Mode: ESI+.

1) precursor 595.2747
595.275 14 C30H43O12+ (precursor)
565.204 7
329.210 9
205.898 6
167.107 35 C10H15O2+
149.096 24 C10H13O+
127.039 9 C6H7O3+
121.101 26 C9H13+
109.029 8 C6H5O2+
107.086 100 C8H11+
105.071 7 C8H9+
99.045 9 C5H7O2+
93.071 13 C7H9+
91.055 9 C7H7+
85.029 14 C4H5O2+
81.070 8 C6H9+
81.034 15 C5H5O+
69.034 12 C4H5O+
-> Tentative composition C30H43O12+. Collision energy 27.5.

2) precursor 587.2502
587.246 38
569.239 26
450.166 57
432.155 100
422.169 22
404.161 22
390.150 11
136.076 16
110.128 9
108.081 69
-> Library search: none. No formula scored well. Small ions: 136.076 C8H10NO+, 108.081 C7H10N+. Possible markers: 136.076 (tyrosine immonium). Collision energy 27.5.

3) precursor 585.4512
585.451 93 C37H61O5+ (precursor)
147.117 34 C11H15+
145.101 32 C11H13+
135.117 34 C10H15+
133.101 37 C10H13+
121.101 38 C9H13+
119.086 45 C9H11+
109.102 42 C8H13+
107.086 58 C8H11+
105.070 38 C8H9+
95.086 73 C7H11+
93.070 90 C7H9+
91.054 46 C7H7+
81.070 100 C6H9+
79.055 45 C6H7+
69.071 33 C5H9+
67.055 92 C5H7+
55.055 30 C4H7+
-> Tentative composition C37H61O5+. Collision energy 27.5.

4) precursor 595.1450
577.133 12
429.120 6 C22H21O9+
385.091 13
341.069 5
237.075 24 C12H13O5+
197.200 2
194.053 2
193.049 78 C10H9O4+
158.857 2
149.023 100 C8H5O3+
139.039 5 C7H7O3+
133.079 2
111.087 2
107.911 2
97.021 2
65.039 6 C5H5+
56.070 1
-> [M+H]+ of C30H26O13; best candidate, uncertain: O=C(O)c1ccc(C(=O)OCCOC(=O)c2ccc(C(=O)OCCOC(=O)c3ccc(C(=O)OCCO)cc3)cc2)cc1. Collision energy 27.5.
Candidates for C30H26O13 [M+H]+, with the chance of each: O=C(O)c1ccc(C(=O)OCCOC(=O)c2ccc(C(=O)OCCOC(=O)c3ccc(C(=O)OCCO)cc3)cc2)cc1: 58% | something else: 42%

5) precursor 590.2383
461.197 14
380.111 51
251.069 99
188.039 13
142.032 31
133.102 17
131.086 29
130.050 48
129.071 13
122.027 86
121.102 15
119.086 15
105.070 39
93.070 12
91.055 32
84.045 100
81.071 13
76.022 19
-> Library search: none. No formula scored well. Precursor loses C5H7NO3 to 461.197. Small ions: 133.102 C10H13+, 131.086 C10H11+, 130.050 C5H8NO3+, 129.071 C10H9+, 119.086 C9H11+, 105.070 C8H9+, 93.070 C7H9+, 91.055 C7H7+, 84.045 C4H6NO+. Possible markers: 91.055 (benzyl or tropylium), 84.045 (glutamate or glutamine fragment). Collision energy 27.5.

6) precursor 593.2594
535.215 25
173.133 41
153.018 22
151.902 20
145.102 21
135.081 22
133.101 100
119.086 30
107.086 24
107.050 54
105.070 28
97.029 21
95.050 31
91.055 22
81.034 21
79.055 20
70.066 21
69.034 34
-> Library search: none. No formula scored well. Small ions: 173.133 C13H17+, 145.102 C11H13+, 135.081 C9H11O+, 133.101 C10H13+, 119.086 C9H11+, 107.086 C8H11+, 107.050 C7H7O+, 105.070 C8H9+, 97.029 C5H5O2+, 95.050 C6H7O+, 91.055 C7H7+, 81.034 C5H5O+, 79.055 C6H7+. Possible markers: 91.055 (benzyl or tropylium). Collision energy 27.5.

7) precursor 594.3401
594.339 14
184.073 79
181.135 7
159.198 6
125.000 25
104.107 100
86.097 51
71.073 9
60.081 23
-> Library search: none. Tentative formulas, best first: C28H53NO10P+ (score 0.64, explains 83%); C33H49NNaO7+ (score 0.14, explains 78%). If right, neutral C28H52NO10P, [M+H]+. If C28H53NO10P+: fragment formulas: 184.073 C5H15NO4P+, 125.000 C2H6O4P+, 104.107 C5H14NO+, 86.097 C5H12N+, 60.081 C3H10N+. Collision energy 27.5.

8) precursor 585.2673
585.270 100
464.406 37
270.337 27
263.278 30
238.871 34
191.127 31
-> Tentative composition C30H42NaO10+. Collision energy 27.5.

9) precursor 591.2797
381.974 26
346.709 27
325.216 100 C22H29O2+
298.187 27
236.781 25
236.102 26
223.148 24 C17H19+
173.133 39 C13H17+
159.116 33 C12H15+
131.086 30 C10H11+
127.039 25 C6H7O3+
115.936 25
107.086 37 C8H11+
105.070 27 C8H9+
96.981 21
85.029 27 C4H5O2+
81.070 23 C6H9+
-> Tentative composition C31H43O11+. Collision energy 27.5.

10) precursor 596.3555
596.357 16 C28H55NO10P+ (precursor)
275.192 7
184.073 62 C5H15NO4P+
131.164 8
125.000 30 C2H6O4P+
104.107 100 C5H14NO+
86.097 68 C5H12N+
71.074 7
60.081 20 C3H10N+
56.013 6 C2H2NO+
-> Likely the lipid PC 20:1;O2 (C28H54NO10P, [M+H]+). Collision energy 27.5.

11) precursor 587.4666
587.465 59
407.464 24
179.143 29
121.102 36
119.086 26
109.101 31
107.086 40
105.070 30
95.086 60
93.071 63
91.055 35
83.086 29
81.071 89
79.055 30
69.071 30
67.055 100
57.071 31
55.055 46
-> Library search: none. No formula scored well. Small ions: 121.102 C9H13+, 119.086 C9H11+, 109.101 C8H13+, 107.086 C8H11+, 105.070 C8H9+, 91.055 C7H7+, 79.055 C6H7+, 67.055 C5H7+, 55.055 C4H7+. Possible markers: 91.055 (benzyl or tropylium). Collision energy 27.5.

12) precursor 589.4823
589.487 59 C37H65O5+ (precursor)
510.895 31
463.360 31
244.089 28
159.208 29
121.102 58 C9H13+
119.086 32 C9H11+
107.086 44 C8H11+
105.070 35 C8H9+
95.086 71 C7H11+
93.070 67 C7H9+
91.055 49 C7H7+
83.086 42 C6H11+
81.070 100 C6H9+
79.055 32 C6H7+
69.070 46 C5H9+
67.055 79 C5H7+
55.055 35 C4H7+
-> Tentative composition C37H65O5+. Collision energy 27.5.
Candidates for C37H64O5 [M+H]+, with the chance of each: CCCCCCCCCCC1OC1CCC1OC1CCC1OC1CCCCCCCCCCCCC1=CC(C)OC1=O: 11% | something else: 89%

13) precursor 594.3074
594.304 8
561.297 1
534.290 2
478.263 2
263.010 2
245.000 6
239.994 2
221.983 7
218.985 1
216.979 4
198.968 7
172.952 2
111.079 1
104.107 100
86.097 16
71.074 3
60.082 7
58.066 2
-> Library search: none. Tentative formulas, best first: C29H49NNaO8S+ (score 0.47, explains 88%). Small ions: 104.107 C5H14NO+, 86.097 C5H12N+. Possible markers: 104.107 (choline). Collision energy 27.5.

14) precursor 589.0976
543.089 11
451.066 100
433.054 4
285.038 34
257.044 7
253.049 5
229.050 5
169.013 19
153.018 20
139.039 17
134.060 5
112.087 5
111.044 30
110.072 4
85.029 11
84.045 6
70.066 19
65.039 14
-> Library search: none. No formula scored well. Small ions: 139.039 C7H7O3+, 111.044 C6H7O2+, 85.029 C4H5O2+, 84.045 C4H6NO+, 70.066 C4H8N+. Possible markers: 70.066 (proline immonium). Collision energy 27.5.

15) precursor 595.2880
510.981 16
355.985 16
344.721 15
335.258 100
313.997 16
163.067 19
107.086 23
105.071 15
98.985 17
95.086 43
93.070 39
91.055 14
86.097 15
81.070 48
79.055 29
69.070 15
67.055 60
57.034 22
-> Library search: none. No formula scored well. Small ions: 95.086 C7H11+, 93.070 C7H9+, 91.055 C7H7+, 86.097 C5H12N+, 81.070 C6H9+, 69.070 C5H9+. Possible markers: 86.097 (leucine or isoleucine immonium). Collision energy 27.5.

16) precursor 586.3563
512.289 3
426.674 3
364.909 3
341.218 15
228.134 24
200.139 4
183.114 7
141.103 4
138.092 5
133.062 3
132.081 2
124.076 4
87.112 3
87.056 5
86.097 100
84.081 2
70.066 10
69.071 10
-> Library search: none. No formula scored well. Small ions: 138.092 C8H12NO+, 86.097 C5H12N+. Possible markers: 86.097 (leucine or isoleucine immonium). Collision energy 27.5.

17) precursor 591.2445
563.249 18
545.243 27
426.163 11
398.169 16 C18H26N2O8+•
277.113 7
266.810 6
184.974 6
179.815 6
138.091 100 C8H12NO+
122.097 11 C8H12N+
120.081 65 C8H10N+
110.097 28 C7H12N+
108.081 14 C7H10N+
96.081 20 C6H10N+
95.074 10
94.066 12 C6H8N+
93.070 19 C7H9+
84.045 7 C4H6NO+
-> Tentative composition C31H35N4O8+. Collision energy 27.5.

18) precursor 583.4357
583.434 100 C37H59O5+ (precursor)
565.410 24
478.856 25
450.828 24
239.052 24
183.117 40 C14H15+
171.117 31 C13H15+
143.086 46 C11H11+
121.102 24 C9H13+
119.086 35 C9H11+
107.086 27 C8H11+
95.086 62 C7H11+
93.070 30 C7H9+
91.055 32 C7H7+
81.071 57 C6H9+
69.071 30 C5H9+
67.055 49 C5H7+
55.055 32 C4H7+
-> Tentative composition C37H59O5+. Collision energy 27.5.

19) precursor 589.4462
589.443 20 C36H61O6+ (precursor)
295.190 15 C17H27O4+
277.180 46 C17H25O3+
249.185 9 C16H25O2+
231.176 10
137.060 100 C8H9O2+
123.116 8 C9H15+
121.102 7 C9H13+
111.044 15 C6H7O2+
109.101 8 C8H13+
109.065 11 C7H9O+
95.086 17 C7H11+
93.070 9 C7H9+
81.070 38 C6H9+
71.086 9 C5H11+
69.071 8 C5H9+
67.055 21 C5H7+
57.071 25 C4H9+
-> Tentative composition C36H61O6+. Collision energy 27.5.

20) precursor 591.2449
591.246 8 C31H35N4O8+ (precursor)
556.450 6
545.241 8 C30H33N4O6+
426.166 16 C22H24N3O6+
398.171 19 C21H24N3O5+
301.933 5
202.026 6
166.085 5
138.091 100 C8H12NO+
124.164 5
120.081 30 C8H10N+
110.097 36 C7H12N+
108.081 12 C7H10N+
96.081 12 C6H10N+
95.074 5
94.065 10 C6H8N+
93.071 7 C7H9+
-> Tentative composition C31H35N4O8+. Collision energy 27.5.

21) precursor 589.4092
558.529 5
427.358 5 C29H47O2+
409.346 100 C29H45O+
211.148 5 C16H19+
157.101 7 C12H13+
107.086 8 C8H11+
107.049 11 C7H7O+
105.071 8 C8H9+
95.086 7 C7H11+
93.070 8 C7H9+
83.086 47 C6H11+
81.070 57 C6H9+
79.055 6 C6H7+
71.086 12 C5H11+
69.071 21 C5H9+
67.055 11 C5H7+
57.071 11 C4H9+
55.055 23 C4H7+
-> Tentatively CCC(C=CC(C)C1CCC2C3C(=O)C=C4CC(OC5OC(CO)C(O)C(O)C5O)CCC4(C)C3CCC12C)C(C)C or a related isomer (C35H56O7, [M+H]+). Class: Steroids and steroid derivatives. Collision energy 27.5.
Candidates for C35H56O7 [M+H]+, with the chance of each: CCC(C=CC(C)C1CCC2C3C(=O)C=C4CC(OC5OC(CO)C(O)C(O)C5O)CCC4(C)C3CCC12C)C(C)C: 40% | COC12CC=C3C(=CCC4(C)C3CCC4C(C)C=CC(C)C(C)C)C1(C)CCC(OC1OC(CO)C(O)C(O)C1O)C2: 5% | something else: 55%

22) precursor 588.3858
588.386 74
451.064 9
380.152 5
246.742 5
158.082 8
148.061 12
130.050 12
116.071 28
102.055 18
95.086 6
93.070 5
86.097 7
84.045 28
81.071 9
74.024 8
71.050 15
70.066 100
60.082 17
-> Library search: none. No formula scored well. Small ions: 158.082 C7H12NO3+, 148.061 C5H10NO4+, 130.050 C5H8NO3+, 116.071 C5H10NO2+, 102.055 C4H8NO2+, 95.086 C7H11+, 86.097 C5H12N+, 84.045 C4H6NO+, 81.071 C6H9+, 71.050 C4H7O+. Possible markers: 84.045 (glutamate or glutamine fragment). Collision energy 27.5.

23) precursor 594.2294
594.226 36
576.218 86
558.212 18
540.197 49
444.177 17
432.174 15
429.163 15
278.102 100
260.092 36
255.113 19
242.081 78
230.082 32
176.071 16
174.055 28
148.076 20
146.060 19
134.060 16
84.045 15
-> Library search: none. No formula scored well. Small ions: 84.045 C4H6NO+. Collision energy 27.5.

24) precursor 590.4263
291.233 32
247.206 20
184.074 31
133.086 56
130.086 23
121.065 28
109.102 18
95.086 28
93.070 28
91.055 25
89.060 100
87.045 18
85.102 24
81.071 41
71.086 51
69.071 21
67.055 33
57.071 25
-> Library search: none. No formula scored well. Small ions: 133.086 C6H13O3+, 130.086 C6H12NO2+, 121.065 C8H9O+, 109.102 C8H13+, 95.086 C7H11+, 93.070 C7H9+, 91.055 C7H7+, 89.060 C4H9O2+, 87.045 C4H7O2+, 85.102 C6H13+, 81.071 C6H9+, 67.055 C5H7+. Possible markers: 133.086 (polyethylene glycol unit), 91.055 (benzyl or tropylium), 89.060 (polyethylene glycol unit). Collision energy 27.5.

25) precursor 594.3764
594.380 7 C29H57NO9P+ (precursor)
545.406 1
523.427 1
500.272 1
263.166 1
184.073 100 C5H15NO4P+
157.872 1
125.000 25 C2H6O4P+
104.107 3
98.985 2
95.086 1
86.097 46 C5H12N+
71.074 4
60.082 11 C3H10N+
58.066 1
-> Likely the lipid PC 21:1;O (C29H57NO9P, [M]+). Collision energy 27.5.

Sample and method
Organism listed for the study: Physcomitrium patens
Instrument: Q Exactive
Title: Reference metabolome of Physcomitrium patens, several tissues, redundant spectra removed
